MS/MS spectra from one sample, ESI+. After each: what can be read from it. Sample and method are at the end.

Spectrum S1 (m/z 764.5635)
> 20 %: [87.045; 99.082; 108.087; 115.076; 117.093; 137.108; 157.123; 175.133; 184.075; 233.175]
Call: Ion formula probably C44H79NO7P+. This scan alone may not settle the call. Estimated probability 0.65. RT 9.7 min.
Assigned peaks: 233.175 C12H25O4+; 175.133 C9H19O3+; 157.123 C9H17O2+; 115.076 C6H11O2+; 99.082 C6H11O+; 87.045 C4H7O2+

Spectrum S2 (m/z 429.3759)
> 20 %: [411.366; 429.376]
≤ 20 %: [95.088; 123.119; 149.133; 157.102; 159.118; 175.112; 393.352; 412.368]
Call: [M+H]+ of C29H48O2; a weak lead is CCC(CCC(C)C1CCC2C3C(=O)C=C4CC(O)CCC4(C)C3CCC12C)C(C)C or something close to it. Likely class: Steroids and steroid derivatives. Estimated probability 0.51. RT 9.4 min.
Assigned peaks: 429.376 precursor; 411.366 C29H47O+; 393.352 C29H45+; 175.112 C12H15O+; 159.118 C12H15+; 157.102 C12H13+; 149.133 C11H17+
Ranked candidates for C29H48O2 [M+H]+: 35% CCC(CCC(C)C1CCC2C3C(=O)C=C4CC(O)CCC4(C)C3CCC12C)C(C)C; 7% CCC(CCC(C)C1CCC2C3C(C=O)=C4CC(O)CCC4(C)C3CCC12C)C(C)C; 5% Stigmastane-3,6-dione, CCC(CCC(C)C1CCC2C3CC(=O)C4CC(=O)CCC4(C)C3CCC12C)C(C)C; 53% none of these

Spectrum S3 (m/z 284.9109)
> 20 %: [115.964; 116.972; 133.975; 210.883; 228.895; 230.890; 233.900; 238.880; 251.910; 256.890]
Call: Likely inorganic or metal-containing ion. Estimated probability 0.80. RT 10.9 min.

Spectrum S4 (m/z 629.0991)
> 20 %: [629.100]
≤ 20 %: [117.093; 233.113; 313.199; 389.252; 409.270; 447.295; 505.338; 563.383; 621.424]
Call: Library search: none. Formula: undetermined. Fragments with one fitting formula: 117.093 C6H13O2+. RT 10.7 min.

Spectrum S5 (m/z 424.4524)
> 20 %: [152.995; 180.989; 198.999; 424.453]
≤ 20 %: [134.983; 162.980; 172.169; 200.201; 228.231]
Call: Ion formula C28H58NO+; adduct and structure open. This scan alone may not settle the call. Much of the strong signal is not assigned to this ion. RT 10.9 min.

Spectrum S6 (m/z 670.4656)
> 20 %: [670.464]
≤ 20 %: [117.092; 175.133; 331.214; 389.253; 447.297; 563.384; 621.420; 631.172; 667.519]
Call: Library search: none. Formula: undetermined. Fragments with one fitting formula: 117.092 C6H13O2+. RT 8.8 min.

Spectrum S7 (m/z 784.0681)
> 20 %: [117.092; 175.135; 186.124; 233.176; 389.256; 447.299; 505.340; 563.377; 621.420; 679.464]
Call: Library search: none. Formula: undetermined. Fragments with one fitting formula: 117.092 C6H13O2+. RT 9.7 min.

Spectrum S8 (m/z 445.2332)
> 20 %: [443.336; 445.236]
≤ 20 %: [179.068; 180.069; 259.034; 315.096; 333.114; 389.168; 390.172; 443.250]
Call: Ion formula probably C20H39NaO7P+. Much of the strong signal is not assigned to this ion. RT 11.2 min.

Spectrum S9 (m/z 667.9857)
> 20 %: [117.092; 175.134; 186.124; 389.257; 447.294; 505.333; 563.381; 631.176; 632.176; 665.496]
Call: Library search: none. Formula: undetermined. Fragments with one fitting formula: 117.092 C6H13O2+. RT 8.8 min.

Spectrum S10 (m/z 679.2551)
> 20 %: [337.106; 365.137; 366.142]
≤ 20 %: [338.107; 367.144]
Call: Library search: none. Ranked ion formulas (unconfirmed): C31H44NaO15+ (96% of fragment height); C28H43N2O17+ (96% of fragment height). RT 10.3 min.

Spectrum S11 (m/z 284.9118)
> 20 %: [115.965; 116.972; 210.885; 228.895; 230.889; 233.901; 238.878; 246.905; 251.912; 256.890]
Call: Likely inorganic or metal-containing ion. Estimated probability 0.80. RT 10.4 min.

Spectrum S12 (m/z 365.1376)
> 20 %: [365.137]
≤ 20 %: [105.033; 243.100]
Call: Ion formula probably C20H22NaO5+. This scan alone may not settle the call. Estimated probability 0.86. RT 10.3 min.
Assigned peaks: 365.137 precursor; 243.100 C13H16NaO3+; 105.033 C7H5O+

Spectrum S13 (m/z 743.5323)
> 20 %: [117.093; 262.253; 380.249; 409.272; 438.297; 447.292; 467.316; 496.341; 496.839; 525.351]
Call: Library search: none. Formula: undetermined. Fragments with one fitting formula: 117.093 C6H13O2+. RT 10.0 min.

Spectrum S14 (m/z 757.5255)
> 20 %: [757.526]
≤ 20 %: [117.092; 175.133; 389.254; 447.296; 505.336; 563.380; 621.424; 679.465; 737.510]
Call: Ion formula probably C42H75N2NaO6P+. Another ion of the same compound would help confirm this. Estimated probability 0.87. RT 9.4 min.
Assigned peaks: 757.526 precursor; 505.336 C23H51N2NaO6P+; 175.133 C9H19O3+; 117.092 C6H13O2+

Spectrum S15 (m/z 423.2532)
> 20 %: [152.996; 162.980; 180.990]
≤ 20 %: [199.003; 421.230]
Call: Ion formula probably C20H40O7P+. This scan alone may not settle the call. Estimated probability 0.67. RT 10.5 min.
Assigned peaks: 180.990 C4H6O6P+; 162.980 C4H4O5P+; 152.996 C3H6O5P+
Ranked candidates for C20H39O7P [M+H]+: 23% dibutyl 2-dibutoxyphosphorylbutanedioate, CCCCOC(=O)CC(C(=O)OCCCC)P(=O)(OCCCC)OCCCC; 8% (1,4-dioctoxy-1,4-dioxobutan-2-yl)phosphonic acid, CCCCCCCCOC(=O)CC(C(=O)OCCCCCCCC)P(=O)(O)O; 69% none of these

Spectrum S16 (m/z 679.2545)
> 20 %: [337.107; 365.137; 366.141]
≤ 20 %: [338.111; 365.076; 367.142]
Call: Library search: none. Ranked ion formulas (unconfirmed): C28H43N2O17+ (97% of fragment height). RT 9.7 min.

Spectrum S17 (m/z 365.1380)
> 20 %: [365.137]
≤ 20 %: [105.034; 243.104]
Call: Ion formula probably C20H22NaO5+. Estimated probability 0.63. RT 9.8 min.
Assigned peaks: 365.137 precursor; 243.104 C15H15O3+; 105.034 C7H5O+
Ranked candidates for C20H22O5 [M+Na]+: 29% Di(propylene glycol) dibenzoate, CC(COCC(C)OC(=O)c1ccccc1)OC(=O)c1ccccc1; 9% 2-(2-benzoyloxypropoxy)propyl benzoate, CC(COC(=O)c1ccccc1)OCC(C)OC(=O)c1ccccc1; 6% 3-(3-benzoyloxypropoxy)propyl benzoate, O=C(OCCCOCCCOC(=O)c1ccccc1)c1ccccc1; 5% [2-(benzoyloxymethyl)-2-(hydroxymethyl)butyl] benzoate, CCC(CO)(COC(=O)c1ccccc1)COC(=O)c1ccccc1; 51% none of these

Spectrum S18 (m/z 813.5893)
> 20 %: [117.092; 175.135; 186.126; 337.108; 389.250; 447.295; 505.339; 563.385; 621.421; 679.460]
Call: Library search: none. Formula: undetermined. Fragments with one fitting formula: 117.092 C6H13O2+. RT 9.8 min.

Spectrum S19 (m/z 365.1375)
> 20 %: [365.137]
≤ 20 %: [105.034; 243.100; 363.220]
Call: Ion formula probably C20H22NaO5+. This scan alone may not settle the call. Estimated probability 0.79. RT 10.4 min.
Assigned peaks: 365.137 precursor; 243.100 C13H16NaO3+; 105.034 C7H5O+

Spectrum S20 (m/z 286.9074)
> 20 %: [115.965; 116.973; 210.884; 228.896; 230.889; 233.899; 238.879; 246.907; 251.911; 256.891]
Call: Likely inorganic or metal-containing ion. Estimated probability 0.80. RT 10.8 min.

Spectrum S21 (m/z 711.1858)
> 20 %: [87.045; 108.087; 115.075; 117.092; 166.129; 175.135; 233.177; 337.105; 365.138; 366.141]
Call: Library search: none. Formula: undetermined. Fragments with one fitting formula: 117.092 C6H13O2+, 87.045 C4H7O2+. RT 9.4 min.

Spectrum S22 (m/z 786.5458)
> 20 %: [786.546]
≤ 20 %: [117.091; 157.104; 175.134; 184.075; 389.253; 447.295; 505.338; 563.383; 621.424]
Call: Ion formula probably C44H78NNaO7P+. Another ion of the same compound would help confirm this. Estimated probability 0.62. RT 9.6 min.
Assigned peaks: 786.546 precursor; 621.424 C34H63NaO6P+; 175.134 C9H19O3+; 117.091 C6H13O2+

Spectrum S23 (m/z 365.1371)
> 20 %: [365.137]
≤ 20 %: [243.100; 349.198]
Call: Ion formula C20H22NaO5+; adduct and structure open. This scan alone may not settle the call. Estimated probability 0.90. RT 10.9 min.

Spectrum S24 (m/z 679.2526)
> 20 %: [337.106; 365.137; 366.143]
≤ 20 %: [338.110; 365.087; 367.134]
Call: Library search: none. Ranked ion formulas (unconfirmed): C40H39O10+ (95% of fragment height). RT 10.8 min.

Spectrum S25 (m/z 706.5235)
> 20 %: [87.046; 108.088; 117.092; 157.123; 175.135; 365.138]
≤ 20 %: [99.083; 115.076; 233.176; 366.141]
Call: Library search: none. Formula: undetermined. Fragments with one fitting formula: 115.076 C6H11O2+. RT 9.2 min.

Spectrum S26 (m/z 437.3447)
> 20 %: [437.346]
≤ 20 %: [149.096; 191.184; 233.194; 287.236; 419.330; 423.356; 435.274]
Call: Ion formula C30H45O2+; adduct and structure open. This scan alone may not settle the call. RT 8.9 min.

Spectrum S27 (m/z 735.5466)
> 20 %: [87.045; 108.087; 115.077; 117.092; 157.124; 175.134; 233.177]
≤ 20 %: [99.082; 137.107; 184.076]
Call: Ion formula probably C42H76N2O6P+. This scan alone may not settle the call. Estimated probability 0.76. RT 9.4 min.
Assigned peaks: 184.076 C12H10NO+; 175.134 C9H19O3+; 137.107 C8H13N2+; 117.092 C6H13O2+; 99.082 C6H11O+; 87.045 C4H7O2+

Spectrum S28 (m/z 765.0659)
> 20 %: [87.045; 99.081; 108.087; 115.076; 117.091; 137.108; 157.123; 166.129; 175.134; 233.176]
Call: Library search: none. Formula: undetermined. Fragments with one fitting formula: 137.108 C8H13N2+, 87.045 C4H7O2+. RT 9.6 min.

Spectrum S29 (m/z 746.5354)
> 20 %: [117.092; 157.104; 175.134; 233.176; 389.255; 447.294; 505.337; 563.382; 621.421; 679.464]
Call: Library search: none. Formula: undetermined. Fragments with one fitting formula: 117.092 C6H13O2+. RT 9.4 min.

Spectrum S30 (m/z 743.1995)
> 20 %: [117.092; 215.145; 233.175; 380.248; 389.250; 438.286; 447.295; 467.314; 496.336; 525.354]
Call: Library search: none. Formula: undetermined. Fragments with one fitting formula: 117.092 C6H13O2+. RT 10.1 min.

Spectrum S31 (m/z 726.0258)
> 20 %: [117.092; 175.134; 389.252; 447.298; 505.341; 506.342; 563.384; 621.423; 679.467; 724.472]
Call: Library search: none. Formula: undetermined. Fragments with one fitting formula: 117.092 C6H13O2+. RT 9.2 min.

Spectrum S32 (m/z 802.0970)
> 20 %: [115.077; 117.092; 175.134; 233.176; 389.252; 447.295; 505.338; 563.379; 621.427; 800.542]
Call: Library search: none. Formula: undetermined. Fragments with one fitting formula: 117.092 C6H13O2+, 115.077 C6H11O2+. RT 9.9 min.

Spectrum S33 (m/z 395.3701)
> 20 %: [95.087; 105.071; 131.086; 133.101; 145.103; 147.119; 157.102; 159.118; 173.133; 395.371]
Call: Likely formula C29H50O2 ([M+H-2H2O]+, ion C29H47+). Likely class: Steroids and steroid derivatives. Estimated probability 0.89. RT 9.3 min.
Assigned peaks: 395.371 precursor; 173.133 C13H17+; 159.118 C12H15+; 157.102 C12H13+; 145.103 C11H13+; 133.101 C10H13+; 131.086 C10H11+; 105.071 C8H9+

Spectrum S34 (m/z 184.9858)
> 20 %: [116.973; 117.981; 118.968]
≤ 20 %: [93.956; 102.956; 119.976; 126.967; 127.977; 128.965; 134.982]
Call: Likely inorganic or metal-containing ion. Estimated probability 0.80. RT 11.1 min.

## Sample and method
Organism: Homo sapiens
Instrument: maXis
Preparation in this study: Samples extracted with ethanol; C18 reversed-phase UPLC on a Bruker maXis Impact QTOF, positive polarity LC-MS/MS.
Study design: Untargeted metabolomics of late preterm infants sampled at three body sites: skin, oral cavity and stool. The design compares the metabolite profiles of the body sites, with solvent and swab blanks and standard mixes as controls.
Clinical group: healthy late preterm infant
Material: feces
Method: C18 RP-UPLC maXis Impact positive mode
